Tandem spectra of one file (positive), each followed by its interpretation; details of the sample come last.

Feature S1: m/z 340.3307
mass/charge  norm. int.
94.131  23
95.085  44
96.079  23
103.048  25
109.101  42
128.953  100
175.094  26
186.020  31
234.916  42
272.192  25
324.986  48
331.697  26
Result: By mass alone: 109.101 C8H13+, 95.085 C7H11+. No formula scored well. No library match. Eluted at 25.0 min.

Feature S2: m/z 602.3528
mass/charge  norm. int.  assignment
137.059  1
166.022  27  C4H5N3NaO3+
211.096  3  C11H15O4+
219.174  16  C15H23O+ from *Cc1cc(C(C)(C)C)c(O)c(C(C)(C)C)c1
241.156  3  C15H22NaO+
320.226  1
384.189  22  C19H27N3NaO4+
461.362  1
602.356  100  C34H49N3NaO5+ precursor
Result: Likely Cn1c(=O)n(Cc2cc(C(C)(C)C)c(O)c(C(C)(C)C)c2)c(=O)n(Cc2cc(C(C)(C)C)c(O)c(C(C)(C)C)c2)c1=O (C34H49N3O5, [M+Na]+). Class: Benzene and substituted derivatives. Estimated probability 0.77. Eluted at 25.0 min.
Structure candidates for C34H49N3O5 [M+Na]+, most likely first: 0.77 Cn1c(=O)n(Cc2cc(C(C)(C)C)c(O)c(C(C)(C)C)c2)c(=O)n(Cc2cc(C(C)(C)C)c(O)c(C(C)(C)C)c2)c1=O; 0.23 none of these

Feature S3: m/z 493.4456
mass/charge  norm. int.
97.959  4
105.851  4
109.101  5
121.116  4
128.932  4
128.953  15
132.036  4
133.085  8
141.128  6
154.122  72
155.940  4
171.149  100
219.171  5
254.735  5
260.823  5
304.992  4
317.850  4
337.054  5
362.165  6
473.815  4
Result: By mass alone: 154.122 C9H16NO+, 141.128 C9H17O+. Ranked ion formulas (unconfirmed): C29H57N4O2+, score 0.10. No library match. Eluted at 25.3 min.

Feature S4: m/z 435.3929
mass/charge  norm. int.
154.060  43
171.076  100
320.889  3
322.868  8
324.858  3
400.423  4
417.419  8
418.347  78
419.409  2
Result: Best ion formula, uncertain: C27H51N2O2+. This scan alone may not settle the call. Much of the strong signal is not assigned to this ion. Eluted at 25.4 min.

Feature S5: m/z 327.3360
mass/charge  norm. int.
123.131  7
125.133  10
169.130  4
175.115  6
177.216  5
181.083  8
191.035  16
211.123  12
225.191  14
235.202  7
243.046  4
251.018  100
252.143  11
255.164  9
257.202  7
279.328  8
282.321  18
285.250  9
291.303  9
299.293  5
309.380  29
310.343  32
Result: The ion is C20H43N2O+. This scan alone may not settle the call. Much of the strong signal is not assigned to this ion. Eluted at 25.5 min.

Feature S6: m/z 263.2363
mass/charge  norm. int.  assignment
93.070  2  C7H9+
95.086  14  C7H11+
99.080  2  C6H11O+
107.086  3  C8H11+
109.101  14  C8H13+
113.096  2  C7H13O+
119.085  2  C9H11+
121.101  6  C9H13+
123.117  11  C9H15+
133.101  5  C10H13+
135.117  4  C10H15+
137.132  5  C10H17+
147.117  4  C11H15+
149.132  4  C11H17+
151.148  4  C11H19+
161.132  4  C12H17+
163.148  4  C12H19+
165.164  4  C12H21+
175.148  4  C13H19+
189.163  3  C14H21+
245.226  22  C18H29+
263.237  100  C18H31O+ precursor
Result: The ion is C18H31O+. Class: Fatty Acyls. Estimated probability 1.00. Eluted at 25.7 min.

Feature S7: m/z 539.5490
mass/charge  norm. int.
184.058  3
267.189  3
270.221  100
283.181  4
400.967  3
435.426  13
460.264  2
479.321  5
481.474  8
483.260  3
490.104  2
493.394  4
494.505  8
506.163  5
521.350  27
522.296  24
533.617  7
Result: Best ion formula, uncertain: C34H71N2O2+. This scan alone may not settle the call. Eluted at 25.8 min.

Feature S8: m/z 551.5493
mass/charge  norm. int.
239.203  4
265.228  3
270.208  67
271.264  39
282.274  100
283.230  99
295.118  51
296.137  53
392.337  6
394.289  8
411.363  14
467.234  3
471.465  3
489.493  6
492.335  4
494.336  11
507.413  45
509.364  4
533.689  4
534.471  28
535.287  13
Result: Best ion formula, uncertain: C35H71N2O2+. This scan alone may not settle the call. Eluted at 25.8 min.

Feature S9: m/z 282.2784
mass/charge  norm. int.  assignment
95.086  11  C7H11+
97.101  16  C7H13+
100.076  7  C5H10NO+
109.101  9  C8H13+
111.080  6  C7H11O+
111.117  12  C8H15+
114.091  12  C6H12NO+
121.101  9  C9H13+
123.117  5  C9H15+
125.096  6  C8H13O+
128.107  10  C7H14NO+
135.117  13  C10H15+
139.112  5  C9H15O+
142.122  7  C8H16NO+
149.132  11  C11H17+
156.138  6  C9H18NO+
163.148  8
170.154  5  C10H20NO+
177.164  6
247.242  38  C18H31+
265.252  33  C18H33O+
282.279  100  C18H36NO+ precursor
Result: Tentatively the lipid FA 18:1 amide (C18H35NO, [M+H]+). Estimated probability 0.53. Eluted at 26.0 min.

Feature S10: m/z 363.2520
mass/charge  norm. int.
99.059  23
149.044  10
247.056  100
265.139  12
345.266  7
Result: The ion is C22H35O4+. This scan alone may not settle the call. Much of the strong signal is not assigned to this ion. Eluted at 26.1 min.

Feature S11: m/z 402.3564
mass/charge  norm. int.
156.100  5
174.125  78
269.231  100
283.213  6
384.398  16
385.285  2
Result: The ion is C23H48NO4+. This scan alone may not settle the call. Eluted at 26.2 min.

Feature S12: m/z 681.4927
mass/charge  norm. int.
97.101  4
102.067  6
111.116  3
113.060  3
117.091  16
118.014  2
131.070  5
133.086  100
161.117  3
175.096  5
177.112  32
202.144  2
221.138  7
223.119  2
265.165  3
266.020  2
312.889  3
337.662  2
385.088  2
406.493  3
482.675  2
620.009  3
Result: Ranked ion formulas (unconfirmed): C39H69O9+, score 0.60. If right, neutral C39H68O9, [M+H]+. Assuming C39H69O9+: peaks explained: 175.096 C8H15O4+, 131.070 C6H11O3+, 117.091 C6H13O2+, 97.101 C7H13+. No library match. Eluted at 26.3 min.

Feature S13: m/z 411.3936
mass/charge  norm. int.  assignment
142.159  57  C9H20N+
172.169  26  C10H22NO+
184.169  51  C11H22NO+
282.243  56  C17H32NO2+
313.321  100  C19H41N2O+
326.242  2
327.078  2
Result: Likely formula C25H50N2O2 ([M+H]+, ion C25H51N2O2+). Estimated probability 0.72. Eluted at 26.3 min.

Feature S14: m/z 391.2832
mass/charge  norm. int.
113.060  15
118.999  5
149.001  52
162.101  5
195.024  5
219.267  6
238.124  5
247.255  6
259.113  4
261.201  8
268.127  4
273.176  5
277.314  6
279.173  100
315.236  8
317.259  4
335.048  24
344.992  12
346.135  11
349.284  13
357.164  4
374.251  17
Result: Best ion formula, uncertain: C24H39O4+. Eluted at 26.7 min.

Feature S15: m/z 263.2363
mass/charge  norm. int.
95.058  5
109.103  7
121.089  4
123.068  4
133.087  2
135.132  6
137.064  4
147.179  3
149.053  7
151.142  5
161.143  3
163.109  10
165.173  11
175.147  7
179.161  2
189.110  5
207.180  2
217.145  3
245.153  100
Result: The ion is C18H31O+. This scan alone may not settle the call. Much of the strong signal is not assigned to this ion. Eluted at 26.8 min.

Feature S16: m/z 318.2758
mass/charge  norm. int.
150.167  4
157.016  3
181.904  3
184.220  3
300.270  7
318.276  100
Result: Best ion formula, uncertain: C19H37NNaO+. This scan alone may not settle the call. Eluted at 26.9 min.

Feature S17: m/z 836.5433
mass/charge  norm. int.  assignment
184.114  2
341.321  3
533.259  2
651.552  100
677.572  2
695.466  13  C39H68O8P+
738.577  5
749.495  14
775.519  3
777.535  5
793.316  13
800.497  3
818.567  25
819.488  2
Result: Tentatively the lipid PS 40:6 (C46H78NO10P, [M+H]+). This scan alone may not settle the call. Estimated probability 0.62. Eluted at 26.9 min.

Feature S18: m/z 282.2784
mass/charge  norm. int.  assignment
95.086  11  C7H11+
97.065  4  C6H9O+
97.101  16  C7H13+
100.076  7  C5H10NO+
109.101  9  C8H13+
111.080  6  C7H11O+
111.117  12  C8H15+
114.091  12  C6H12NO+
121.101  9  C9H13+
123.117  6  C9H15+
125.096  6  C8H13O+
128.107  10  C7H14NO+
135.117  13  C10H15+
139.112  6  C9H15O+
142.122  7  C8H16NO+
149.132  12  C11H17+
156.138  5  C9H18NO+
163.148  8
177.164  5
247.242  38  C18H31+
265.252  34  C18H33O+
282.279  100  C18H36NO+ precursor
Result: Tentatively the lipid FA 18:1 amide (C18H35NO, [M+H]+). Estimated probability 0.50. Eluted at 27.1 min.

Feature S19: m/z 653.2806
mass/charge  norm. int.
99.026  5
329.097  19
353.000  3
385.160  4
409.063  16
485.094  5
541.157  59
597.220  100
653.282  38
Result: Mass differences fit C4H8 to 597.220. Ranked ion formulas (unconfirmed): C36H42N2NaO8+, score 0.16. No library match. Eluted at 27.2 min.

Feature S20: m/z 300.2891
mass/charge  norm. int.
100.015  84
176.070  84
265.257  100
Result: The ion is C18H38NO2+. Eluted at 27.7 min.

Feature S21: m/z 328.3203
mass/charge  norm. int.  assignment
95.086  13  C7H11+
97.101  7  C7H13+
109.101  7  C8H13+
111.117  4
123.117  5  C9H15+
137.133  3
267.268  6  C18H35O+
310.310  26  C20H40NO+
311.294  100  C20H39O2+
328.321  94  C20H42NO2+ precursor
Result: Likely NAE 18:0, CCCCCCCCCCCCCCCCCC(=O)NCCO or a close isomer (C20H41NO2, [M+H]+). Class: Organonitrogen compounds. Estimated probability 0.70. Eluted at 27.7 min.
Structure candidates for C20H41NO2 [M+H]+, most likely first: 0.70 NAE 18:0, CCCCCCCCCCCCCCCCCC(=O)NCCO; 0.30 none of these

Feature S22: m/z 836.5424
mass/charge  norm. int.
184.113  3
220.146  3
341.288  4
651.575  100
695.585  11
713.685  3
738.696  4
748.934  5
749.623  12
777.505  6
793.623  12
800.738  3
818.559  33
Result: Best ion formula, uncertain: C46H79NO10P+. This scan alone may not settle the call. Eluted at 28.0 min.

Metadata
Species: Mus musculus
Mass spectrometer: LTQ Orbitrap Velos
Treatment: wild-type West Nile virus
Extract: MPLEx chloroform/methanol, lipid phase
Time: 1 days
Strain: C57BL/6J
Method: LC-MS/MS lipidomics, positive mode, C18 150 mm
Material: brain cortex
Project: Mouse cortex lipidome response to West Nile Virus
Tags: omics, lipidomics, WNV
Repository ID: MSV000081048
